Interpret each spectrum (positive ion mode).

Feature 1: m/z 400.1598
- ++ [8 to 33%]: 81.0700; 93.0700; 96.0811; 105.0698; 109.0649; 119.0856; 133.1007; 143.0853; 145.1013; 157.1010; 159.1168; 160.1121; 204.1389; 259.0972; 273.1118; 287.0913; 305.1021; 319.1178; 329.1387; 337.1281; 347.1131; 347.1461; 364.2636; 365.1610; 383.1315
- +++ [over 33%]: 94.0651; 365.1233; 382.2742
The ion is C18H26NO9+. (p = 0.99). RT = 253 s.
Peak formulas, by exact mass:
m/z 81.0700 C6H9+
m/z 93.0700 C7H9+
m/z 105.0698 C8H9+
m/z 109.0649 C7H9O+
m/z 119.0856 C9H11+
m/z 133.1007 C10H13+
m/z 143.0853 C11H11+
m/z 145.1013 C11H13+
m/z 157.1010 C12H13+
m/z 159.1168 C12H15+
m/z 160.1121 C11H14N+
m/z 204.1389 C13H18NO+
m/z 259.0972 C15H15O4+
m/z 273.1118 C16H17O4+
m/z 287.0913 C16H15O5+
m/z 305.1021 C16H17O6+
m/z 319.1178 C17H19O6+
m/z 337.1281 C17H21O7+
m/z 347.1131 C18H19O7+
m/z 365.1233 C18H21O8+

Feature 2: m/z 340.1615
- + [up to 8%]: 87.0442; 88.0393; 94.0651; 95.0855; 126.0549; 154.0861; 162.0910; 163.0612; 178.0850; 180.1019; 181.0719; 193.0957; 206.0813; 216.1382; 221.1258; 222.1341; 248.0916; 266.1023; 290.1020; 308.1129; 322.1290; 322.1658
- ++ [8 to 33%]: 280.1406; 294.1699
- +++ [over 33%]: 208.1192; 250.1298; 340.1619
Precursor loses C2H4O2 to 280.1406, C5H8O4 to 208.1192. RT = 256 s

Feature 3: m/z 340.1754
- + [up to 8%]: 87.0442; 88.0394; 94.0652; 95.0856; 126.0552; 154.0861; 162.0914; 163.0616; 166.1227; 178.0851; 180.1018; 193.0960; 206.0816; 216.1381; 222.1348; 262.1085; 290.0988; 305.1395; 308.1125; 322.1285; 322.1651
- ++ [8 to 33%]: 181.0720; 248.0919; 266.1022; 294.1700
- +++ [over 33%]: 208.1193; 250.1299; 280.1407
The ion is C17H26NO6+. A better scan would help confirm this. RT = 257 s

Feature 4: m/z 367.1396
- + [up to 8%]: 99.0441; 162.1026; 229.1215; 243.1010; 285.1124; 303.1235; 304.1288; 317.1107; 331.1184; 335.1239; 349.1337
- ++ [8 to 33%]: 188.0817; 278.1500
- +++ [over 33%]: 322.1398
Ion formula probably C18H23O8+. A better scan would help confirm this. RT = 259 s

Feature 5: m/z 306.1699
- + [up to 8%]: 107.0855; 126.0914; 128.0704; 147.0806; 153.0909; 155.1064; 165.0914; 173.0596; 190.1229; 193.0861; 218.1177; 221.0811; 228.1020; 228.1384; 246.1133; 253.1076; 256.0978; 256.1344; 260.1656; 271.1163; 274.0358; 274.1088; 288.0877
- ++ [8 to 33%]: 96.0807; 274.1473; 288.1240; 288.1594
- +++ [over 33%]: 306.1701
The ion is C17H24NO4+. (p = 0.99). RT = 228 s.
Peak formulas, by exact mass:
m/z 96.0807 C6H10N+
m/z 107.0855 C8H11+
m/z 126.0914 C7H12NO+
m/z 128.0704 C6H10NO2+
m/z 147.0806 C10H11O+
m/z 153.0909 C9H13O2+
m/z 155.1064 C9H15O2+
m/z 165.0914 C10H13O2+
m/z 173.0596 C11H9O2+
m/z 190.1229 C12H16NO+
m/z 193.0861 C11H13O3+
m/z 218.1177 C13H16NO2+
m/z 221.0811 C12H13O4+
m/z 228.1020 C14H14NO2+
m/z 228.1384 C15H18NO+
m/z 246.1133 C14H16NO3+
m/z 288.1594 C17H22NO3+
m/z 306.1701 precursor

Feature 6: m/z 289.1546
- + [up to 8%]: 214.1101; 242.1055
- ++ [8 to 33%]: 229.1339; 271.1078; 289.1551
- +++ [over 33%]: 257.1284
[M+H]+ of C16H20N2O3; best candidate, uncertain: COC(=O)c1ccc(C)cc1C1=NC(C)(C(C)C)C(=O)N1. (p = 0.62). RT = 224 s.
Peak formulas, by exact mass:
m/z 229.1339 C14H17N2O+
m/z 257.1284 C15H17N2O2+
m/z 289.1551 precursor
Candidates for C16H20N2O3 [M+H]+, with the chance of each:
COC(=O)c1ccc(C)cc1C1=NC(C)(C(C)C)C(=O)N1 (0.62)
Imazamethabenz methyl (meta), COC(=O)c1cc(C)ccc1C1=NC(C)(C(C)C)C(=O)N1 (0.16)
Rollipyrrole, C=CC1=C(C)C(=O)NC1(C=C1NC(=O)C(CC)=C1C)OC (0.06)
CCC1=C(C)C(=O)NC1=Cc1[nH]c(C)c(C(=O)OC)c1C (0.04)
something else (0.12)

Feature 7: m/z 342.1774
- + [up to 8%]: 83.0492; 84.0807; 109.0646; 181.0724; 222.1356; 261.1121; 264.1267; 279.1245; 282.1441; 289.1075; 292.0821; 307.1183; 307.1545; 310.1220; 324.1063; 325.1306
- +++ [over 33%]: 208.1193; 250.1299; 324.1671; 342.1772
Ion formula probably C14H24N5O5+. (p = 0.55). RT = 248 s.
Peak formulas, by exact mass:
m/z 208.1193 C9H14N5O+
m/z 250.1299 C11H16N5O2+
m/z 324.1671 C14H22N5O4+
m/z 342.1772 precursor

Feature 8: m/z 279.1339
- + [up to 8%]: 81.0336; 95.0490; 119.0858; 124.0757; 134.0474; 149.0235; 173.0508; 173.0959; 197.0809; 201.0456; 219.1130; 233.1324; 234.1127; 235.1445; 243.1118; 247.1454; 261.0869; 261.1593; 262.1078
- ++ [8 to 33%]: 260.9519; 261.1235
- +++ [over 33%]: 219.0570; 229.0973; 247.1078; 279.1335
The ion is C14H19N2O4+. A better scan would help confirm this. RT = 217 s

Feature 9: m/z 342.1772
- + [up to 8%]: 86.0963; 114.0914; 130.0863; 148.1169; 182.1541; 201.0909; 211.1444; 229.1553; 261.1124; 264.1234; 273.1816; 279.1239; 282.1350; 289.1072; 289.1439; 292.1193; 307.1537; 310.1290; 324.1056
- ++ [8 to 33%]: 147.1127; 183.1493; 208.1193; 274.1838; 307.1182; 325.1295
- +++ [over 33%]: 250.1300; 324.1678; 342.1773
Ion formula probably C14H24N5O5+. (p = 0.55). RT = 262 s.
Peak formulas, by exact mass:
m/z 114.0914 C6H12NO+
m/z 130.0863 C6H12NO2+
m/z 147.1127 C6H15N2O2+
m/z 182.1541 C11H20NO+
m/z 183.1493 C10H19N2O+
m/z 208.1193 C9H14N5O+
m/z 229.1553 C11H21N2O3+
m/z 250.1300 C11H16N5O2+
m/z 342.1773 precursor

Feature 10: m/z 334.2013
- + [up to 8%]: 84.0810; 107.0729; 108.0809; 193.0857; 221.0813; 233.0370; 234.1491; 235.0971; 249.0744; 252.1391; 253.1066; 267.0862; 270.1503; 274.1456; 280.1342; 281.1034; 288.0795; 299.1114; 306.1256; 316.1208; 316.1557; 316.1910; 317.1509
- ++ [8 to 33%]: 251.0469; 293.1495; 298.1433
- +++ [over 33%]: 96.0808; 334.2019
The ion is C19H28NO4+. A better scan would help confirm this. (p = 0.94). RT = 237 s.
Peak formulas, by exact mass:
m/z 84.0810 C5H10N+
m/z 96.0808 C6H10N+
m/z 108.0809 C7H10N+
m/z 316.1910 C19H26NO3+
m/z 334.2019 precursor

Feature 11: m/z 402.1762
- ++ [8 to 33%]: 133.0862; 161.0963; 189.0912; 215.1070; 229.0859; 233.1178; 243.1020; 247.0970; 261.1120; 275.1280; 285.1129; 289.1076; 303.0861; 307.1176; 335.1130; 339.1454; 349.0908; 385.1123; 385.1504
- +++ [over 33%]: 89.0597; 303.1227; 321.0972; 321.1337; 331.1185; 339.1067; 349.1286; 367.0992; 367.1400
Likely metal adduct ion. (p = 0.85). RT = 241 s

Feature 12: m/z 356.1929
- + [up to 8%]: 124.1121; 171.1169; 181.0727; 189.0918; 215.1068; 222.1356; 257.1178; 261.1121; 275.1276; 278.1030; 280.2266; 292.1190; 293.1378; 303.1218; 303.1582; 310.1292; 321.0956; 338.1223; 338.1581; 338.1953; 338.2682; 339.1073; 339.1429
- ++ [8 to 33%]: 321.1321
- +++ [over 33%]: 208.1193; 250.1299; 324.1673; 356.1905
Precursor loses CH4O to 324.1673. RT = 275 s

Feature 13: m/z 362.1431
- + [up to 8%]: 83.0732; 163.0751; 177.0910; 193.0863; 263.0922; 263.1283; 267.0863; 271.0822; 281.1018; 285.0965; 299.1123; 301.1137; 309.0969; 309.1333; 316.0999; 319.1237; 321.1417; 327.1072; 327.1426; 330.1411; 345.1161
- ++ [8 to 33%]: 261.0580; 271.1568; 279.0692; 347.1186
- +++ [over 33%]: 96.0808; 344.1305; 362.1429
Precursor loses H2O + NH3 to 327.1072. Fragments with one fitting formula: 96.0808 C6H10N+. RT = 215 s

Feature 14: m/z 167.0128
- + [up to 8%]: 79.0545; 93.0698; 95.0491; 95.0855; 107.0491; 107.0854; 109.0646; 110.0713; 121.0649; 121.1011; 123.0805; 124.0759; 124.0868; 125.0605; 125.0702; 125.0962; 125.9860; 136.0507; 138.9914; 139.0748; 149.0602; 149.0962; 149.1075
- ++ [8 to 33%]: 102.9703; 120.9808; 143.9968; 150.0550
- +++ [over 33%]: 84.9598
Likely inorganic or metal-containing ion. (p = 0.80). RT = 218 s

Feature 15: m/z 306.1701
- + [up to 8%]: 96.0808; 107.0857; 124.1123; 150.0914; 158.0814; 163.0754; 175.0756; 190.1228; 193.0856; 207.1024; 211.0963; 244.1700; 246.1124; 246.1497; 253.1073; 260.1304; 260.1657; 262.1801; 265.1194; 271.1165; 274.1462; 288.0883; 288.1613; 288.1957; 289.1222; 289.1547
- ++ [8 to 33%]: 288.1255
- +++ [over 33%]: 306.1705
Ion formula probably C17H24NO4+. (p = 0.81). RT = 213 s.
Peak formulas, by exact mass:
m/z 96.0808 C6H10N+
m/z 107.0857 C8H11+
m/z 124.1123 C8H14N+
m/z 150.0914 C9H12NO+
m/z 158.0814 C7H12NO3+
m/z 163.0754 C10H11O2+
m/z 175.0756 C11H11O2+
m/z 190.1228 C12H16NO+
m/z 193.0856 C11H13O3+
m/z 207.1024 C12H15O3+
m/z 211.0963 C11H15O4+
m/z 244.1700 C16H22NO+
m/z 246.1124 C14H16NO3+
m/z 246.1497 C15H20NO2+
m/z 262.1801 C16H24NO2+
m/z 306.1705 precursor

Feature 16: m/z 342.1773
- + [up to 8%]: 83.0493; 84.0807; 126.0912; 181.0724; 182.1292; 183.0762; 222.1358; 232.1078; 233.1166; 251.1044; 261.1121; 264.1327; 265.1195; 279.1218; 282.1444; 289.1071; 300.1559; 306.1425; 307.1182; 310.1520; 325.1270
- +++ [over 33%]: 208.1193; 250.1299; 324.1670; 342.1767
Ion formula probably C14H24N5O5+. (p = 0.55). RT = 243 s.
Peak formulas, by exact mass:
m/z 208.1193 C9H14N5O+
m/z 250.1299 C11H16N5O2+
m/z 310.1520 C13H20N5O4+
m/z 324.1670 C14H22N5O4+
m/z 342.1767 precursor

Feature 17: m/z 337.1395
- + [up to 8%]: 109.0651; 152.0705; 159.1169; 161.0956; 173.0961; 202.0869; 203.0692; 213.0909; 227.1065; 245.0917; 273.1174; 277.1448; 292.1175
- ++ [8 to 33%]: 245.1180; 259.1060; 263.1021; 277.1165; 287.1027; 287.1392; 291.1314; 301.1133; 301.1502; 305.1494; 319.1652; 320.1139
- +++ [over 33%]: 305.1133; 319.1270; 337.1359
Precursor loses NH3 to 320.1139, CH4O to 305.1133. Fragments with one fitting formula: 159.1169 C12H15+, 152.0705 C8H10NO2+, 109.0651 C7H9O+. RT = 212 s

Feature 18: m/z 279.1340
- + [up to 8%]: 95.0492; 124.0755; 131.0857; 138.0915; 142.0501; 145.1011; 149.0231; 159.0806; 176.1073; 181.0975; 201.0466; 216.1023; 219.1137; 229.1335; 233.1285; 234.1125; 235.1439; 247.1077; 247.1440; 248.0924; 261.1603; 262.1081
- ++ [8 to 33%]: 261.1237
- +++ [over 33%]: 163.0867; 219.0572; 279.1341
The ion is C14H19N2O4+. A better scan would help confirm this. RT = 211 s

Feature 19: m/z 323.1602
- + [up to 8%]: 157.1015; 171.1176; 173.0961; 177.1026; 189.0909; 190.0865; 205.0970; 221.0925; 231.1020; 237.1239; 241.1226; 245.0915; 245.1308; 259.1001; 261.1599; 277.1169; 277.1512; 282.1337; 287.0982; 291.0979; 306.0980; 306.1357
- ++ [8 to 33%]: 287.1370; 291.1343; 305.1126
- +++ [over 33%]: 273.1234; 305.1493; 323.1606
Ion formula probably C16H23N2O5+. (p = 0.81). RT = 213 s.
Peak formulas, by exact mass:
m/z 157.1015 C12H13+
m/z 171.1176 C13H15+
m/z 173.0961 C12H13O+
m/z 177.1026 C10H13N2O+
m/z 189.0909 C12H13O2+
m/z 190.0865 C11H12NO2+
m/z 205.0970 C11H13N2O2+
m/z 221.0925 C11H13N2O3+
m/z 231.1020 C14H15O3+
m/z 237.1239 C12H17N2O3+
m/z 245.0915 C13H13N2O3+
m/z 261.1599 C15H21N2O2+
m/z 273.1234 C15H17N2O3+
m/z 282.1337 C14H20NO5+
m/z 291.1343 C15H19N2O4+
m/z 305.1493 C16H21N2O4+
m/z 323.1606 precursor

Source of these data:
Source given for the study: environmental samples
Acquired on: Q Exactive
Run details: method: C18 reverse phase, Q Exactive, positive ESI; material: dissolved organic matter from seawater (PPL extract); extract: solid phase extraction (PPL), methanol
Title: Lab ETNP 2017 and 2018
